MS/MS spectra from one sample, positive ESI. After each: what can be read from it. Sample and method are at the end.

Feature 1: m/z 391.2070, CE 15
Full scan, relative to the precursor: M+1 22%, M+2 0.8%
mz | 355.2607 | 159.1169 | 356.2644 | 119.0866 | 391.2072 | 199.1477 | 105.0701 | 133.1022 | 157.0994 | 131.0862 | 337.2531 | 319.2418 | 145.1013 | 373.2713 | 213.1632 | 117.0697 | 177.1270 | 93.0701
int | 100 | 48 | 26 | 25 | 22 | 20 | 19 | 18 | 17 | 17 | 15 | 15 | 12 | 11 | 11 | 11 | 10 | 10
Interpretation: Ion formula probably C20H32NaO6+. This scan alone may not settle the call. Observed at 7.3 min.
Assigned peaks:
- 391.2072 C20H32NaO6+ (precursor)
- 213.1632 C16H21+
- 199.1477 C15H19+
- 177.1270 C12H17O+
- 159.1169 C12H15+
- 145.1013 C11H13+
- 133.1022 C10H13+
- 131.0862 C10H11+
- 119.0866 C9H11+
- 117.0697 C9H9+
- 105.0701 C8H9+
- 93.0701 C7H9+

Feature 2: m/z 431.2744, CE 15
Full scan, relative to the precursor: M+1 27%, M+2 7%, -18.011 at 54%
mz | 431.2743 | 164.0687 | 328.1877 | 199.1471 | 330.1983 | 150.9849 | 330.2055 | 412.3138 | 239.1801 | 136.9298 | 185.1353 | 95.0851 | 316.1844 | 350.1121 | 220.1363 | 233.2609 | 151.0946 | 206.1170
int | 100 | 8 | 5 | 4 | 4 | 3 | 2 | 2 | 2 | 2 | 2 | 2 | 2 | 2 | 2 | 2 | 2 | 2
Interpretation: No confident formula. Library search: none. Observed at 7.6 min.

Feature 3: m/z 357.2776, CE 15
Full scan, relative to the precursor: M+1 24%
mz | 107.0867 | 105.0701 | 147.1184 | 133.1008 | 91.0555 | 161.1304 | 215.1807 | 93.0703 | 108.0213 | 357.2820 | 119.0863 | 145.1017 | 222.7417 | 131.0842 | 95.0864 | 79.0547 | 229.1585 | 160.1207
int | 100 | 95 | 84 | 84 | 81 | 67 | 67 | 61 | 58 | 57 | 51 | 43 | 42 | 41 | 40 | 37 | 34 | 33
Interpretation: No confident formula. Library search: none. Observed at 7.7 min.

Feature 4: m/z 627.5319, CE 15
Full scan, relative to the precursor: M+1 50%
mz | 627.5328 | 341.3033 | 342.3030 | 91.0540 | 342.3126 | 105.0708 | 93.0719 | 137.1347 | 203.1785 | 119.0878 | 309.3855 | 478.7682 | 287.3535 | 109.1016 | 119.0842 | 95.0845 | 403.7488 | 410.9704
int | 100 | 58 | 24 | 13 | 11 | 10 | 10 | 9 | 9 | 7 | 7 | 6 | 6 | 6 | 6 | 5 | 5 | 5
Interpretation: Ion formula probably C41H71O4+. This spectrum alone may not be enough to confirm it. Observed at 7.7 min.

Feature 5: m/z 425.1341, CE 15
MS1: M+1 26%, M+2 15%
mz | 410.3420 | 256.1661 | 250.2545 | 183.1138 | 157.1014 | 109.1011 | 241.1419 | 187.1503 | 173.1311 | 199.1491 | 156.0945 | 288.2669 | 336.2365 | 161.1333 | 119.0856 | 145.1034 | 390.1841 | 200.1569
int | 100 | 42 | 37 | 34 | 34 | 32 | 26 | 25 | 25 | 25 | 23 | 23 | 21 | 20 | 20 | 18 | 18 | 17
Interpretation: No confident formula. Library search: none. Observed at 7.8 min.

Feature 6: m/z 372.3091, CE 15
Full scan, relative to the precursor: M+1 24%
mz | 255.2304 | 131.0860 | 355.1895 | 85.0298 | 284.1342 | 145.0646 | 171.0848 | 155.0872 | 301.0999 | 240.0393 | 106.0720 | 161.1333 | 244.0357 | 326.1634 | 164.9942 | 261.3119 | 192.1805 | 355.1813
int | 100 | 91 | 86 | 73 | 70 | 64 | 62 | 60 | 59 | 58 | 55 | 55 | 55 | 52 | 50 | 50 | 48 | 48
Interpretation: Ion formula probably C21H42NO4+. Some main peaks are unassigned, so the spectrum may be mixed. Observed at 8.0 min.

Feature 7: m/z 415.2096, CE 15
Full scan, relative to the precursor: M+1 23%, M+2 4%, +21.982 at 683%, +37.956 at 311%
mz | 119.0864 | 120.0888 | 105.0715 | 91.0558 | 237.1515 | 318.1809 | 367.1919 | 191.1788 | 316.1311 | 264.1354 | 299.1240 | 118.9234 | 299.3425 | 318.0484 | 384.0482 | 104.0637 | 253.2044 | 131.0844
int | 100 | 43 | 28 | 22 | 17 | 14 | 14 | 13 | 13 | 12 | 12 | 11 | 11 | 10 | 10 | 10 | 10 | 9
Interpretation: Composition C24H31O6+; not identified further. This scan alone may not settle the call. Observed at 8.1 min.

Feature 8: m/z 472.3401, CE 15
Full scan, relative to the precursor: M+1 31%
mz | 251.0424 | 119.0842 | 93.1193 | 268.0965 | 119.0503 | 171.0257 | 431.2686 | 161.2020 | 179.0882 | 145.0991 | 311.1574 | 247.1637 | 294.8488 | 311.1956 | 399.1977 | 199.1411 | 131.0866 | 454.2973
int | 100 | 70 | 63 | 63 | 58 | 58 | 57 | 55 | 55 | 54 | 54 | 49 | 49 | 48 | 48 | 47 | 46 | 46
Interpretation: Ion formula probably C29H46NO4+. Some main peaks are unassigned, so the spectrum may be mixed. Observed at 8.2 min.

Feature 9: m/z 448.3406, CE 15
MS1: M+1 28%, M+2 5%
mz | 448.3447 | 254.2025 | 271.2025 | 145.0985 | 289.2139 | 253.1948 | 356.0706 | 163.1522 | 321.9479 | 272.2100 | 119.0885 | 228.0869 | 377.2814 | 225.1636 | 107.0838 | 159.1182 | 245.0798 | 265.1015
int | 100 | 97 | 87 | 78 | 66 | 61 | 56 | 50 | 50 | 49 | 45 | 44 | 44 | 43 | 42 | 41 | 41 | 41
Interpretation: Ion formula probably C27H46NO4+. Some main peaks are unassigned, so the spectrum may be mixed. Observed at 8.2 min.

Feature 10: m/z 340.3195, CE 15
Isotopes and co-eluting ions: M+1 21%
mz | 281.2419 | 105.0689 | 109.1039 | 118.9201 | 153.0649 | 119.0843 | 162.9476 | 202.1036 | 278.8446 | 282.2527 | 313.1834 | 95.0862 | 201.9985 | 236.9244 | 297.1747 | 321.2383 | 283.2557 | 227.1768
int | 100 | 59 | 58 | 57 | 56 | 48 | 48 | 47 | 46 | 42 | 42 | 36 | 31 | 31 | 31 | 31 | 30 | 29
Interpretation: Ion formula probably C21H42NO2+. This scan alone may not settle the call. Some main peaks are unassigned, so the spectrum may be mixed. Observed at 8.2 min.

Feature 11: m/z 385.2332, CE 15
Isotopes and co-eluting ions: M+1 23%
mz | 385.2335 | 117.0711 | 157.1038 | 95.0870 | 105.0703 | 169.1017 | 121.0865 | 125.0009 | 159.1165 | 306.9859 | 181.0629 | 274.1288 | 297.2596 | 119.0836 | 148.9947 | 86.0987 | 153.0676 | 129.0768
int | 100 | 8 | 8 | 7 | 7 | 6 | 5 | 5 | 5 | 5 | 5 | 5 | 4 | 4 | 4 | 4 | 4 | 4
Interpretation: Ion formula probably C22H34NaO4+. Observed at 8.3 min.

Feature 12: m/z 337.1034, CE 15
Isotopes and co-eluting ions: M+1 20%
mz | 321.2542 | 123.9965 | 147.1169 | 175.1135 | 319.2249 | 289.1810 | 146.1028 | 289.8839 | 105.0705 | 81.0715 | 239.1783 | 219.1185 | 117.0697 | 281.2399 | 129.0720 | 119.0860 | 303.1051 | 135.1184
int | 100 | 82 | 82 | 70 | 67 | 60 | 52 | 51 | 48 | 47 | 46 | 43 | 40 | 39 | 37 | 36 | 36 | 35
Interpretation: No confident formula. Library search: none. Observed at 8.4 min.

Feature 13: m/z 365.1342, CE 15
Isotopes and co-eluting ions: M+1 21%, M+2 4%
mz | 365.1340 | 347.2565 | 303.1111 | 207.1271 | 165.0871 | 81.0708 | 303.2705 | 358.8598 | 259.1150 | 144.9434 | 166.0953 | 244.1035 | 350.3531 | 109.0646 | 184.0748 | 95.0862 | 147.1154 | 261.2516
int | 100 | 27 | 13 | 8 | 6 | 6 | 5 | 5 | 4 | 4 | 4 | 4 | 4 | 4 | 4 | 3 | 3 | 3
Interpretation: No confident formula. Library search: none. Observed at 8.9 min.

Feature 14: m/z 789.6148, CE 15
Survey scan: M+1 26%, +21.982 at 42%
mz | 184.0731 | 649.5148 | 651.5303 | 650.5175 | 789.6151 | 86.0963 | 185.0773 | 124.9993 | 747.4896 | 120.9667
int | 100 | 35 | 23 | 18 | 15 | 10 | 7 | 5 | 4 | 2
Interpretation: Likely the lipid PC 36:1 (C44H86NO8P, [M+H]+). What was isolated is the M+1 isotope of that ion. Observed at 9.4 min.

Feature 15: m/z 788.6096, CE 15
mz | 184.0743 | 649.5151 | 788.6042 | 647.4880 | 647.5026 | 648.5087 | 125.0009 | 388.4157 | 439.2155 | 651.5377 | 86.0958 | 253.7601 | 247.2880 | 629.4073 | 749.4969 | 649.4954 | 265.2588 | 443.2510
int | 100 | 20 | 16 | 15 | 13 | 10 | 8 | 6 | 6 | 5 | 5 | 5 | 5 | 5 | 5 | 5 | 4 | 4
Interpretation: Likely the lipid PC 36:1 (C44H86NO8P, [M+H]+). The spectrum may be mixed. Observed at 11.4 min.
Assigned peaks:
- 651.5377 C43H71O4+
- 649.5151 C36H74O7P+
- 647.5026 C36H72O7P+
- 184.0743 C5H15NO4P+
- 125.0009 C2H6O4P+
- 86.0958 C5H12N+

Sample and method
MS platform: Waters SYNAPT G2-S
